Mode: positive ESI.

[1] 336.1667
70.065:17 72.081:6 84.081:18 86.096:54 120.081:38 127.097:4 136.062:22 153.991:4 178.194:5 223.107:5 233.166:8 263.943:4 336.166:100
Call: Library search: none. Ranked ion formulas (unconfirmed): C15H22N5O4+ (80% of fragment height). If right, neutral C15H21N5O4, [M+H]+. Assuming C15H22N5O4+: fragment formulas: 233.166 C14H21N2O+, 223.107 C11H15N2O3+, 136.062 C5H6N5+, 120.081 C8H10N+, 86.096 C5H12N+, 84.081 C5H10N+, 72.081 C4H10N+, 70.065 C4H8N+. Retention time: 134 s.

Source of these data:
Species: Mus musculus
Instrument: Q Exactive
Latitude and longitude as deposited: 42.06 N, 87.67 W
Strain: C57BL/6N
Treatment: MV
Time: necropsy
Method: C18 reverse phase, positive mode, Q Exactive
Sleep: sleep deprivation
Extract: methanol-water (1:1)
Material: stool
Data set: ONR Primary - Stool
Tags: sleep, GNPS, ONR, Stool, Metabolomics
